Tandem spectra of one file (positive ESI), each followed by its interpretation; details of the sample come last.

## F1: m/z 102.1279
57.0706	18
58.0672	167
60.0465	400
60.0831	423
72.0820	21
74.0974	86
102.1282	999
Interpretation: Ion formula probably C6H16N+. Elutes at 506 s.

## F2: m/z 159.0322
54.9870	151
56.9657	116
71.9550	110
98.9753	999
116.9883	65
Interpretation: Likely inorganic or metal-containing ion. (p = 0.80). Elutes at 506 s.

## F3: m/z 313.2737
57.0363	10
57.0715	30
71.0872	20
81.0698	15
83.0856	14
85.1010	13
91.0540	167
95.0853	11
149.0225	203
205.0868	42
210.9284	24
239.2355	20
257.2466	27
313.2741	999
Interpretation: The ion is C19H37O3+. Elutes at 507 s.

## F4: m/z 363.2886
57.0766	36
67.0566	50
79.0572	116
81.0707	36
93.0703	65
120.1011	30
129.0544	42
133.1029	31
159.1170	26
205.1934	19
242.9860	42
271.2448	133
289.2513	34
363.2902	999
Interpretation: Ion formula probably C23H39O3+. A better scan would help confirm this. Elutes at 507 s.

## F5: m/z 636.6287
252.2738	23
270.2816	43
288.2871	41	C17H38NO2+
337.2710	26	C21H37O3+
576.5839	58
600.6123	24
618.6159	312	C41H80NO2+
618.6562	78
636.6322	999	C41H82NO3+ precursor
Interpretation: Ion C41H82NO3+, likely [M+H]+ of C41H81NO3; structure open. Likely class: Sphingolipids. (p = 0.94). Elutes at 508 s.

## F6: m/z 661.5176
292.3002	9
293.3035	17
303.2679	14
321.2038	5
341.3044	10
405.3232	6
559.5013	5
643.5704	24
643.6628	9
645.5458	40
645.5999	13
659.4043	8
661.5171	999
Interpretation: The ion is C39H74KO5+. Another ion of the same compound would help confirm this. Elutes at 509 s.

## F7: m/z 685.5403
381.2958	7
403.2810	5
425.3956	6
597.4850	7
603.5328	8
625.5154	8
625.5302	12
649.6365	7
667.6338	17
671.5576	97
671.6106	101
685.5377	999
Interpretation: The ion is C41H74NaO6+. Another ion of the same compound would help confirm this. Elutes at 510 s.

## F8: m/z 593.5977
309.3268	157	C20H41N2+
310.3106	431	C20H40NO+
327.3369	198	C20H43N2O+
593.5987	999	C38H77N2O2+ precursor
Interpretation: [M+H]+ of C38H76N2O2; probably CCCCCCCCCCCCCCCCCC(=O)NCCNC(=O)CCCCCCCCCCCCCCCCC or a near isomer. Likely class: Fatty Acyls. (p = 0.75). Elutes at 512 s.
Structure candidates for C38H76N2O2 [M+H]+, most likely first: 0.75 CCCCCCCCCCCCCCCCCC(=O)NCCNC(=O)CCCCCCCCCCCCCCCCC | 0.25 none of these

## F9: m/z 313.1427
91.0549	653	C7H7+
121.0293	44	C7H5O2+
149.0231	999	C8H5O3+
205.0859	213	C12H13O3+
210.9289	71
239.0708	45	C15H11O3+
313.1440	166	C19H21O4+ precursor
Interpretation: [M+H]+ of C19H20O4; probably Benzyl butyl phthalate, CCCCOC(=O)c1ccccc1C(=O)OCc1ccccc1 or a near isomer. Likely class: Benzene and substituted derivatives. (p = 0.81). Elutes at 517 s.
Structure candidates for C19H20O4 [M+H]+, most likely first: 0.45 Benzyl butyl phthalate, CCCCOC(=O)c1ccccc1C(=O)OCc1ccccc1 | 0.55 none of these

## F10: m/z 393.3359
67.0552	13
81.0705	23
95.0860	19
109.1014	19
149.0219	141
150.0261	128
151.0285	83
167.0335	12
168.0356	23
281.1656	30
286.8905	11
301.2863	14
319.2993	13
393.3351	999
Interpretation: Ion formula probably C25H45O3+. Elutes at 517 s.

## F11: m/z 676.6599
292.2986	32	C20H38N+
310.3107	59	C20H40NO+
640.6376	38	C44H82NO+
658.5873	45
658.6500	672	C44H84NO2+
676.6606	999	C44H86NO3+ precursor
Interpretation: Tentatively the lipid Cer 44:2;O2 (C44H85NO3, [M+H]+). (p = 0.96). Elutes at 523 s.

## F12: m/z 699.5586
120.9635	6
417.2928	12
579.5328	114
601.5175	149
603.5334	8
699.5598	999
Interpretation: Candidate ion formulas, none certain: C43H76N2O3P+ (score 0.12, explains 93%). Elutes at 525 s.

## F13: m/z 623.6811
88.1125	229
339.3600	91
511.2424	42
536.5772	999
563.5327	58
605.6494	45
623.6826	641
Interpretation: Low-mass fragments fit 88.1125 C5H14N+. Candidate ion formulas, none certain: C41H87N2O+ (score 0.45, explains 63%). Elutes at 532 s.

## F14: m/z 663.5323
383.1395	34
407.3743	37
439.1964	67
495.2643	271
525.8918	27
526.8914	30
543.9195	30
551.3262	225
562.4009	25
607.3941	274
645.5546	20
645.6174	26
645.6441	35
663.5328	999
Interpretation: Ion formula probably C39H76KO5+. Another ion of the same compound would help confirm this. Elutes at 533 s.

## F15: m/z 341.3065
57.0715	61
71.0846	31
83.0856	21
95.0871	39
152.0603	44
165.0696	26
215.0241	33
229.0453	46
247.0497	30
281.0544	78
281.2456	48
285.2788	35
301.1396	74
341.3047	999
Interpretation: Ion formula probably C21H41O3+. Elutes at 534 s.

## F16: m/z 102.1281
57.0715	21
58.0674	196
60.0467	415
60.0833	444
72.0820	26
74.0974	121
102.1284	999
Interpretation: Ion formula probably C6H16N+. Elutes at 539 s.

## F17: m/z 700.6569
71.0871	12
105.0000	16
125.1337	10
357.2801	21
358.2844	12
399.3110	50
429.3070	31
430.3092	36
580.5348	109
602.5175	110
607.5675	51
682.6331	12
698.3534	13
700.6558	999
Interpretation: The ion is C44H87NNaO3+. Another ion of the same compound would help confirm this. Elutes at 545 s.

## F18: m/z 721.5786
347.2916	7
397.2740	132	C26H37O3+
451.2175	10
580.5350	8
686.6158	11
719.2728	8
721.5768	999	C45H78NaO5+ precursor
Interpretation: [M+Na]+ of C45H78O5; a weak lead is CCCCCCCCCC=CCCCCCCCCCC(=O)OC1CCC2(C)C(CCC3C2CC(O)C2(C)C(C(C)CCC(=O)O)CCC32)C1 or something close to it. (p = 0.67). Elutes at 545 s.
Structure candidates for C45H78O5 [M+Na]+, most likely first: 0.67 CCCCCCCCCC=CCCCCCCCCCC(=O)OC1CCC2(C)C(CCC3C2CC(O)C2(C)C(C(C)CCC(=O)O)CCC32)C1 | 0.33 none of these

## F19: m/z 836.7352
521.4601	30
537.4538	401	C33H61O5+
549.4882	229	C35H65O4+
551.5067	22	C35H67O4+
563.4692	309	C35H63O5+
565.4824	115	C35H65O5+
577.5189	280	C37H69O4+
591.4973	70	C37H67O5+
605.5548	23
651.5518	26	C40H75O6+
777.5515	32
801.6909	31	C51H93O6+
819.7037	84	C51H95O7+
836.7360	999	C51H98NO7+ precursor
Interpretation: Ion C51H98NO7+, likely [M+NH4]+ of C51H94O7; structure open. Likely class: Glycerolipids. (p = 0.95). Elutes at 556 s.

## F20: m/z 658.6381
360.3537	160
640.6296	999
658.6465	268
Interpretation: Likely inorganic or metal-containing ion. A better scan would help confirm this. (p = 0.78). Elutes at 557 s.

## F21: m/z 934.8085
339.2882	14	C21H39O3+
475.3762	7	C30H51O4+
479.3726	8	C29H51O5+
493.3894	10	C30H53O5+
601.5194	142	C39H69O4+
603.5344	139	C39H71O4+
617.5140	88	C39H69O5+
743.6188	8
757.6373	18
865.7648	13
881.7612	16	C57H101O6+
883.7758	95
899.7706	31	C57H103O7+
934.8093	999	C57H108NO8+ precursor
Interpretation: Ion C57H108NO8+, likely [M+NH4]+ of C57H104O8; structure open. Likely class: Glycerolipids. A better scan would help confirm this. (p = 0.79). Elutes at 567 s.

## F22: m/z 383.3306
127.1114	31	C8H15O+
133.1010	29	C10H13+
135.1168	45	C10H15+
147.1156	46	C11H15+
149.1319	37	C11H17+
161.1313	67	C12H17+
175.1468	32	C13H19+
187.1461	30
201.1635	31	C15H21+
215.1781	56	C16H23+
297.2559	37	C22H33+
301.1409	226
365.3206	127	C27H41+
383.3312	999	C27H43O+ precursor
Interpretation: The ion is C27H43O+. Likely class: Steroids and steroid derivatives. (p = 0.98). Elutes at 567 s.
Structure candidates, most likely first: 0.47 24-oxocholesterol (LMST01010133), CC(C)C(=O)CCC(C)C1CCC2C3CC=C4CC(O)CCC4(C)C3CCC12C as [M+H-H2O]+ | 0.08 CC(C)C(=O)CCC(C)C1CCC2C3CC=C4C=CCCC4(C)C3CCC12C as [M+H]+ | 0.07 CCCC(=O)CCC(C)C1CCC2C3CC=C4CC(O)CCC4(C)C3CCC12C as [M+H-H2O]+ | 0.06 CC(C)C(=O)CCC(C)C1CCC2C3CC=C4CCCC(O)C4(C)C3CCC12C as [M+H-H2O]+ | 0.32 none of these

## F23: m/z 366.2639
88.1126	999	C5H14N+
366.2624	148	C21H36NO4+ precursor
Interpretation: Ion formula probably C21H36NO4+. (p = 0.63). Elutes at 575 s.

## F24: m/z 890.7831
575.5046	46	C37H67O4+
591.4983	703	C37H67O5+
603.5339	347	C39H71O4+
619.5303	29	C39H71O5+
873.7524	50	C55H101O7+
890.7796	999	C55H104NO7+ precursor
Interpretation: Ion formula probably C55H104NO7+. Elutes at 576 s.

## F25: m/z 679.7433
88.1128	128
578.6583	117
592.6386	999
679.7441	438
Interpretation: Low-mass fragments fit 88.1128 C5H14N+. Candidate ion formulas, none certain: C45H95N2O+ (score 0.35, explains 67%). Elutes at 579 s.

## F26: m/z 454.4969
282.3156	77	C19H40N+
283.3219	15
284.3317	50	C19H42N+
300.3257	114	C19H42NO+
301.1427	11
413.2652	197
454.4979	999	C30H64NO+ precursor
Interpretation: The ion is C30H64NO+. (p = 0.94). Elutes at 583 s.

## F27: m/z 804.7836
493.4207	127	C31H57O4+
505.4244	216
507.4402	127	C32H59O4+
519.4379	124
521.4533	162	C33H61O4+
522.5232	510	C34H68NO2+
533.4561	444
535.4711	581	C34H63O4+
540.5327	170	C34H70NO3+
547.4718	295
561.4868	214
575.5020	175
786.7740	195	C52H100NO3+
804.7791	999	C52H102NO4+ precursor
Interpretation: Ion formula probably C52H102NO4+. (p = 0.53). Elutes at 589 s.
Structure candidates for C52H101NO4 [M+H]+, most likely first: 0.14 CCCCCCCCC=CCCCCCCCC(=O)OCC(NC(=O)CCCCCCCCCCCCCCC)C(O)CCCCCCCCCCCCCCC (in silico) | 0.86 none of these

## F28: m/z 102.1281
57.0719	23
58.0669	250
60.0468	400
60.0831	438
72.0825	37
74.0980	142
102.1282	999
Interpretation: Ion formula probably C6H16N+. Much of the strong signal is not assigned to this ion. Elutes at 590 s.

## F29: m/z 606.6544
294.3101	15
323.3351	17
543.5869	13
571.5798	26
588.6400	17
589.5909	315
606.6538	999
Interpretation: Likely inorganic or metal-containing ion. (p = 0.80). Elutes at 591 s.

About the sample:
Organism or sample type: Homo sapiens
Treatment: oleic acid
Strain: Huh7 Lok cell line
Material: cells
Dose: 200 uM
Method: QTOF positive mode
Time: 24 h
Medium: delipidated serum DMEM
Genotype: GCKR wild type overexpression
Data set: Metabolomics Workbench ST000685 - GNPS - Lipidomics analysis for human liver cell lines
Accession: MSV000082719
